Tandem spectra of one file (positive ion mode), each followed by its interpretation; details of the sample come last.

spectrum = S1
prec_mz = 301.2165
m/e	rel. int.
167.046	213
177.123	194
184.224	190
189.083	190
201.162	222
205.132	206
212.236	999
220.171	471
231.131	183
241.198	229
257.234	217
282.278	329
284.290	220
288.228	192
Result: Ion formula probably C20H29O2+. This scan alone may not settle the call. Much of the strong signal is not assigned to this ion. Observed at 6.6 min.

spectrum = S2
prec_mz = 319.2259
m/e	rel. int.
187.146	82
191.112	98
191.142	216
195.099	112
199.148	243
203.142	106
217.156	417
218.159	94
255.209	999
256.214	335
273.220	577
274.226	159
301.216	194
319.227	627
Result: Composition C20H31O3+; not identified further. This scan alone may not settle the call. Observed at 6.6 min.

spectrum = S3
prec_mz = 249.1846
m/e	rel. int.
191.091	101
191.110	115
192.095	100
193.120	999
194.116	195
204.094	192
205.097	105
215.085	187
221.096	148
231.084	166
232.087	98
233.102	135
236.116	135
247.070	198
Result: Composition C16H25O2+; not identified further. This scan alone may not settle the call. Much of the strong signal is not assigned to this ion. Observed at 6.6 min.

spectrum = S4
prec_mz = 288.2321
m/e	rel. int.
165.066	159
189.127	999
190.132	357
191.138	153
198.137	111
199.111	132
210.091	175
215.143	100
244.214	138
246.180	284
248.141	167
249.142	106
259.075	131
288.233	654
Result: Ion formula probably C19H30NO+. Observed at 6.6 min.

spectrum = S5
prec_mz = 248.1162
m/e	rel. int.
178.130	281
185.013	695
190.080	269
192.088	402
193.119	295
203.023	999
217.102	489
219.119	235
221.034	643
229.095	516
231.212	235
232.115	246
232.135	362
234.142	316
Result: Ion formula probably C10H19ClN3O2+. This scan alone may not settle the call. Much of the strong signal is not assigned to this ion. Observed at 6.8 min.

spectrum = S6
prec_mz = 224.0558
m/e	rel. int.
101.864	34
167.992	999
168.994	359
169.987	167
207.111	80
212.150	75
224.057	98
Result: Composition C11H14NS2+; not identified further. This scan alone may not settle the call. Much of the strong signal is not assigned to this ion. Observed at 7.0 min.

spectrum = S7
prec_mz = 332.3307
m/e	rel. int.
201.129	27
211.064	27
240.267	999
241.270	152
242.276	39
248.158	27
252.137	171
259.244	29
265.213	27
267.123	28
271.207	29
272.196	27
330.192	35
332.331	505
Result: Composition C23H42N+; not identified further. This scan alone may not settle the call. Observed at 7.1 min.

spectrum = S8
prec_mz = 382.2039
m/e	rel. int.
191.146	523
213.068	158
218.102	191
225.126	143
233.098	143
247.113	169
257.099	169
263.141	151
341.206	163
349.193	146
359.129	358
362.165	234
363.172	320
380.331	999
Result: Ion formula probably C20H32NO4S+. This scan alone may not settle the call. Much of the strong signal is not assigned to this ion. Observed at 7.2 min.

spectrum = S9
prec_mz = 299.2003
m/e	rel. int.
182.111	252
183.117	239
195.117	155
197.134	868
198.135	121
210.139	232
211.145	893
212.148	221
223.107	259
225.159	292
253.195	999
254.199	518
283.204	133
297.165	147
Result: Composition C20H27O2+; not identified further. This scan alone may not settle the call. Much of the strong signal is not assigned to this ion. Observed at 7.2 min.

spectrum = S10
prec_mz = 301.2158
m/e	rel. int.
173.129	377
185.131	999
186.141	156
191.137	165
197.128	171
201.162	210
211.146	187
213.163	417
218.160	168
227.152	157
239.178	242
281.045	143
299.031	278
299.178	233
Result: Ion formula probably C20H29O2+. Much of the strong signal is not assigned to this ion. Observed at 7.3 min.

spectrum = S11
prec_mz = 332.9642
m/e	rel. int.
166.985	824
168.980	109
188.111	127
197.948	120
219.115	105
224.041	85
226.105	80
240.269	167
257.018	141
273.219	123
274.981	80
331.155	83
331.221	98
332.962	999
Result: Reads as inorganic or metal-containing ion. This scan alone may not settle the call. Estimated probability 0.78. Observed at 7.3 min.

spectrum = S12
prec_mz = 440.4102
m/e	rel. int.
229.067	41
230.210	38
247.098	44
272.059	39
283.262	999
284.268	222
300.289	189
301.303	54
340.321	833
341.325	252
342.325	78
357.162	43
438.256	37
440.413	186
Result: Composition C27H54NO3+; not identified further. This scan alone may not settle the call. Estimated probability 0.92. Observed at 7.4 min.
Peak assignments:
  283.262 C18H35O2+
  300.289 C18H38NO2+
  340.321 C21H42NO2+
  440.413 C27H54NO3+ precursor

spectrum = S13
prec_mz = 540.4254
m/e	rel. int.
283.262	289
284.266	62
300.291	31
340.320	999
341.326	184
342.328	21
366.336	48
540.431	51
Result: Likely formula C31H57NO6 ([M+H]+, ion C31H58NO6+). Likely class: Fatty Acyls. Estimated probability 0.81. Observed at 7.5 min.
Candidates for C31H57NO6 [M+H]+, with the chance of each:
  CCCCCCCCCCCCCCCC(=O)OCCN1C(C)(C)CC(OC(=O)CCC(=O)O)CC1(C)C (in silico) (23%)
  other (77%)
Peak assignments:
  283.262 C18H35O2+
  340.320 C21H42NO2+
  366.336 C23H44NO2+
  540.431 C31H58NO6+ precursor

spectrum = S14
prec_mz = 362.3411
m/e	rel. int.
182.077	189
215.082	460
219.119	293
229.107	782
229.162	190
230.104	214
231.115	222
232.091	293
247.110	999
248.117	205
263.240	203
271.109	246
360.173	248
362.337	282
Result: Ion formula probably C24H44NO+. Much of the strong signal is not assigned to this ion. Observed at 7.6 min.

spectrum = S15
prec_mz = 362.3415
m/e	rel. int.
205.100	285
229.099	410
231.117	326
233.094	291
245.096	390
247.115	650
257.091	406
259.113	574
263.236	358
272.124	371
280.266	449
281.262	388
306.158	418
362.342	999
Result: Ion formula probably C24H44NO+. Much of the strong signal is not assigned to this ion. Observed at 7.7 min.

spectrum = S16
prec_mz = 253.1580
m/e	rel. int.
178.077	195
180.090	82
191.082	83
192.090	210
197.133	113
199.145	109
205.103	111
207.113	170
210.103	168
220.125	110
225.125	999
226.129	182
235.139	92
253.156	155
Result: Ion formula probably C18H21O+. This scan alone may not settle the call. Observed at 7.7 min.

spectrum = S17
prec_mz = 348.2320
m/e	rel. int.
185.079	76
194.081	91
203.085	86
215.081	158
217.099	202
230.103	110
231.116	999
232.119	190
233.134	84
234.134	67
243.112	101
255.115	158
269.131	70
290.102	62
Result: Ion formula probably C24H30NO+. Estimated probability 0.66. Observed at 7.7 min.
Peak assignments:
  203.085 C16H11+
  231.116 C18H15+

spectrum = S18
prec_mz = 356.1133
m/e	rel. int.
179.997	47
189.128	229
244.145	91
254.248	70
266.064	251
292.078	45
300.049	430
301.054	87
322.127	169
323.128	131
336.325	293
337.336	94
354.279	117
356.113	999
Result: Ion formula probably C20H22NOS2+. This scan alone may not settle the call. Observed at 7.7 min.

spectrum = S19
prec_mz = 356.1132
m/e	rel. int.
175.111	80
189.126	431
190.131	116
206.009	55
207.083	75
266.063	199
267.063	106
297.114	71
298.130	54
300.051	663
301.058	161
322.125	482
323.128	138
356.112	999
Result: Neutral losses: H2S to 322.125, C4H8 to 300.051. Formula: undetermined. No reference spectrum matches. Observed at 7.7 min.

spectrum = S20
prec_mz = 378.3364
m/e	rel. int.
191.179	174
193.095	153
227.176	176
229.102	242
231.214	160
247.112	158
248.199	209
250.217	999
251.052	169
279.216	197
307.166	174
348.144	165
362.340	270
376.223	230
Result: Ion formula probably C24H44NO2+. Much of the strong signal is not assigned to this ion. Observed at 7.8 min.

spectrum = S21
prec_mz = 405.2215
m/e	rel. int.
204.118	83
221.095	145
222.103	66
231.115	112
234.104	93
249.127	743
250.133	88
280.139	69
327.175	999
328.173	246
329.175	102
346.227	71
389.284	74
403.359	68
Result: Ion formula probably C30H29O+. This scan alone may not settle the call. Estimated probability 0.73. Observed at 7.8 min.
Peak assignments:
  221.095 C16H13O+
  249.127 C18H17O+
  327.175 C24H23O+ loss of C6H6

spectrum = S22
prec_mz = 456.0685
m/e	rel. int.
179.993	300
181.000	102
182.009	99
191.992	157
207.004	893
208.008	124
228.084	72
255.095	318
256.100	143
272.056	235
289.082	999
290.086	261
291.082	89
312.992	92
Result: Tentative formulas, best first: C21H18N3O5S2+ 0.12. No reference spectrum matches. Observed at 8.0 min.

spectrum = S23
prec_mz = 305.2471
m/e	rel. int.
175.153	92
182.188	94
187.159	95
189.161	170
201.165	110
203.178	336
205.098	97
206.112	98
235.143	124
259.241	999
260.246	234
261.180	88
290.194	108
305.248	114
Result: Composition C20H33O2+; not identified further. Observed at 8.1 min.

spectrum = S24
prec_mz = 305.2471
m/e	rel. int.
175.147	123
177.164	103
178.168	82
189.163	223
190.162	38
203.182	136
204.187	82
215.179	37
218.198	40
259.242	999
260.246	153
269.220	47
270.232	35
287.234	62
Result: Likely formula C20H32O2 ([M+H]+, ion C20H33O2+). This scan alone may not settle the call. Estimated probability 0.89. Observed at 8.1 min.
Candidates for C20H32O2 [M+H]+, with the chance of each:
  8(14)-Abietenic acid, CC(C)C1C=C2CCC3C(C)(C(=O)O)CCCC3(C)C2CC1 (33%)
  8-Abietenic acid, CC(C)C1CCC2=C(CCC3C(C)(C(=O)O)CCCC23C)C1 (4%)
  CCC1(C)C=C2CCC3C(C)(C(=O)O)CCCC3(C)C2CC1 (3%)
  other (60%)
Peak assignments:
  177.164 C13H21+
  189.163 C14H21+
  259.242 C19H31+ loss of CH2O2

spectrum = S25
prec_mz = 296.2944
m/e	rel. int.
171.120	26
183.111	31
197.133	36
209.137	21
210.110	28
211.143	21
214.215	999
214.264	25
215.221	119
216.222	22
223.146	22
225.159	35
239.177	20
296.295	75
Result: Likely formula C19H37NO ([M+H]+, ion C19H38NO+). This scan alone may not settle the call. Estimated probability 0.75. Observed at 8.2 min.
Peak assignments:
  214.215 C13H28NO+ loss of C6H10
  296.295 C19H38NO+ precursor

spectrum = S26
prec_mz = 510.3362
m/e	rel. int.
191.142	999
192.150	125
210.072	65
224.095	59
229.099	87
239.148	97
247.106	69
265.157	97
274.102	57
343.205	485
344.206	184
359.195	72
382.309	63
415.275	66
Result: Likely formula C35H40O2 ([M+NH4]+, ion C35H44NO2+). This scan alone may not settle the call. Estimated probability 0.79. Observed at 8.2 min.
Peak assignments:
  191.142 C13H19O+
  192.150 C13H20O+•
  343.205 C25H27O+

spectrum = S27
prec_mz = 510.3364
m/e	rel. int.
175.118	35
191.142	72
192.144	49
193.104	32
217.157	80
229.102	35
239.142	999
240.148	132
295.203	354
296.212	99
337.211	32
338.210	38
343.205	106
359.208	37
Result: Likely formula C35H40O2 ([M+NH4]+, ion C35H44NO2+). This scan alone may not settle the call. Estimated probability 0.79. Observed at 8.3 min.
Peak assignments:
  239.142 C17H19O+
  343.205 C25H27O+

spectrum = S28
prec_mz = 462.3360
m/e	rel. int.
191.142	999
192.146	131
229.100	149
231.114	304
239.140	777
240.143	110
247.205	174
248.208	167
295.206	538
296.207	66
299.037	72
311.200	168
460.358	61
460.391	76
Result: Likely formula C31H40O2 ([M+NH4]+, ion C31H44NO2+). This scan alone may not settle the call. Estimated probability 0.80. Observed at 8.4 min.
Peak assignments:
  191.142 C13H19O+
  229.100 C18H13+
  247.205 C17H27O+
  295.206 C21H27O+
  311.200 C21H27O2+

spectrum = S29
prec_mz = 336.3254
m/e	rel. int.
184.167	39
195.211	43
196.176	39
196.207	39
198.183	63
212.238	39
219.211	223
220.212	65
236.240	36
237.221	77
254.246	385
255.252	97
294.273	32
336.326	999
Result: Composition C22H42NO+; not identified further. This scan alone may not settle the call. Estimated probability 0.91. Observed at 8.6 min.
Peak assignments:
  195.211 C14H27+
  219.211 C16H27+
  237.221 C16H29O+ loss of C6H13N
  254.246 C16H32NO+ loss of C6H10
  336.326 C22H42NO+ precursor

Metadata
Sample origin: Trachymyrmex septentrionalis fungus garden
Instrument: maXis
Study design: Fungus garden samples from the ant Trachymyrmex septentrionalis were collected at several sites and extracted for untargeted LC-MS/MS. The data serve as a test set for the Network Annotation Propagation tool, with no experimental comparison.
Material: fungus garden
Extract: dichloromethane/methanol
Method: C18 reversed phase, ESI, maXis Q-TOF
Title: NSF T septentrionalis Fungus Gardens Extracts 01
